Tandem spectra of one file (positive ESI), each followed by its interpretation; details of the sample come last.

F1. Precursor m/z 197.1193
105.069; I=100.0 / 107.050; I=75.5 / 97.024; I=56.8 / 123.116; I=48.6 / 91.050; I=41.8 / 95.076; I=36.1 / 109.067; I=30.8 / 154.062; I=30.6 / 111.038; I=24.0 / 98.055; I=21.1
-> Tentative composition C11H17O3+. This scan alone may not settle the call. Retention 40.7 min.

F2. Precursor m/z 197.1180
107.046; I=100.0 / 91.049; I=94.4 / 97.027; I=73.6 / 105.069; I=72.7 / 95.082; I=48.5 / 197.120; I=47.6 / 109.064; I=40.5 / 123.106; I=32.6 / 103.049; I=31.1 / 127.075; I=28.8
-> Tentative composition C11H17O3+. Some main peaks are unassigned, so the spectrum may be mixed. Retention 40.8 min.

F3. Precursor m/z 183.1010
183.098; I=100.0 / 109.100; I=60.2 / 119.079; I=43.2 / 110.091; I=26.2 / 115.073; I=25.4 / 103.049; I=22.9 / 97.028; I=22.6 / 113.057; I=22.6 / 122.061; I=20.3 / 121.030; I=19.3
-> Neutral losses: C2H2O3 to 109.100. Retention 40.9 min.

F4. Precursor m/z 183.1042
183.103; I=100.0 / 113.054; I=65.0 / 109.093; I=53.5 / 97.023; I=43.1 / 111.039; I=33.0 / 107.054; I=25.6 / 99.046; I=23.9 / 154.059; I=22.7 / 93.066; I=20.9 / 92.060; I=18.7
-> Not annotated. Retention 41.2 min.

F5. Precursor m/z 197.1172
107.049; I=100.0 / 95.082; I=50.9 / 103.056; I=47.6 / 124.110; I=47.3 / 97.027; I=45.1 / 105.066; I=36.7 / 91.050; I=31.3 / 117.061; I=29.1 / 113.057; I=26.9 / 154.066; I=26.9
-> Tentative composition C11H17O3+. Some main peaks are unassigned, so the spectrum may be mixed. Retention 43.4 min.

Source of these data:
Organism: Streptomyces
Mass spectrometer: micrOTOF-Q II
Extract: ethyl acetate
Method: C18 reverse phase, ESI positive, micrOTOF-Q II
Setting: deep sea
Material: bacterial culture extract
Insecticidal activity class: C
Medium: A1 liquid medium
Title: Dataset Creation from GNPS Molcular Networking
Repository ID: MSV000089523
